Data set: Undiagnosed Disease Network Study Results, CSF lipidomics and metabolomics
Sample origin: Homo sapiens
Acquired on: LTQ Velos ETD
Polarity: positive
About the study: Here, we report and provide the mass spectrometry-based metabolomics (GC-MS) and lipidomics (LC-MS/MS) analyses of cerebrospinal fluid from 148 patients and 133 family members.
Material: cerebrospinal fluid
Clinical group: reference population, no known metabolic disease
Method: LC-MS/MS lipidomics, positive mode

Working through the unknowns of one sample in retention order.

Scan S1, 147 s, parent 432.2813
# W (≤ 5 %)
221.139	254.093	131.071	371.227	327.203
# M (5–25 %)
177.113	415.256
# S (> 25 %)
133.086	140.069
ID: Likely Nonaethylene glycol, OCCOCCOCCOCCOCCOCCOCCOCCOCCO (C18H38O10, [M+NH4]+).
Candidates for C18H38O10 [M+NH4]+, with the chance of each: Nonaethylene glycol, OCCOCCOCCOCCOCCOCCOCCOCCOCCO, p=87%; none of these, p=13%

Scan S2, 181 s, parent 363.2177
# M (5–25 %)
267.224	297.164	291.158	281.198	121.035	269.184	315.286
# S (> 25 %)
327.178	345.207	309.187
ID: Main product ions: 345.207 C21H29O4+, 309.187 C21H25O2+. Ion C21H31O5+, likely [M+H]+ of C21H30O5; structure open.

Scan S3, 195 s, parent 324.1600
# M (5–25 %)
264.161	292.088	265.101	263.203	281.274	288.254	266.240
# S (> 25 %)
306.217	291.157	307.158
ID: Tentative composition C20H22NO3+.

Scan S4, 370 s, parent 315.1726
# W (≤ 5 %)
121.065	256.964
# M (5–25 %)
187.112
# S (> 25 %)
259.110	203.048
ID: Peaks explained: 259.110 C12H20O4P+, 203.048 C8H12O4P+, 187.112 C13H15O+, 121.065 C8H9O+. Ion C16H28O4P+, likely [M+H]+ of C16H27O4P; structure open.

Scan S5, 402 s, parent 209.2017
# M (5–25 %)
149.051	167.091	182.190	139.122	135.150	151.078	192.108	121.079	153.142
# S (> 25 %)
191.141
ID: Reads as siloxane background ion. This scan alone may not settle the call.

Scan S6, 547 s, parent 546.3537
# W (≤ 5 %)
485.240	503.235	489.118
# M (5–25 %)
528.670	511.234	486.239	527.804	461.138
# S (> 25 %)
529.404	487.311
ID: Tentative composition C26H54NNaO7P+. Another ion of the same compound would help confirm this.

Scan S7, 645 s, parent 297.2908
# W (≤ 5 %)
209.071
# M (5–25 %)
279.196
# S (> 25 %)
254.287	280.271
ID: Composition C18H37N2O+; not identified further. This scan alone may not settle the call. Much of the strong signal is not assigned to this ion.

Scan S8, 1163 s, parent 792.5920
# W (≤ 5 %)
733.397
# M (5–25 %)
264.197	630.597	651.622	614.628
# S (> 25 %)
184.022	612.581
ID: Tentative composition C46H83NO7P+. This scan alone may not settle the call.

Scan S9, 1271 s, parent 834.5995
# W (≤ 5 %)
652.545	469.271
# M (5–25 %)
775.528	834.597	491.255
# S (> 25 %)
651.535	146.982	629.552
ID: Tentative composition C46H86NNaO8P+. Likely class: Glycerophospholipids.

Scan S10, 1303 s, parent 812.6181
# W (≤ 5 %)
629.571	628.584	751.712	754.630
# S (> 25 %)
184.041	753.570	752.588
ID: Likely the lipid PC 38:3 (C46H86NO8P, [M+H]+).

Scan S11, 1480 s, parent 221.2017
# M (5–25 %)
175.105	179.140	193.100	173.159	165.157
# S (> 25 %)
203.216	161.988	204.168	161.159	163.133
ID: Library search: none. Formula: undetermined.

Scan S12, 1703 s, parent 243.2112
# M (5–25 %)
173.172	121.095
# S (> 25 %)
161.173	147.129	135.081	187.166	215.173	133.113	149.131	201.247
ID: Composition C18H27+; not identified further. This scan alone may not settle the call. Much of the strong signal is not assigned to this ion.

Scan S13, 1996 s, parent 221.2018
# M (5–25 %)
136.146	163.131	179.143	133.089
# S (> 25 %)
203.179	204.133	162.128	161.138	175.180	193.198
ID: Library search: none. Formula: undetermined. Mass differences fit C3H9N to 162.128. Fragments with one fitting formula: 162.128 C11H16N+.
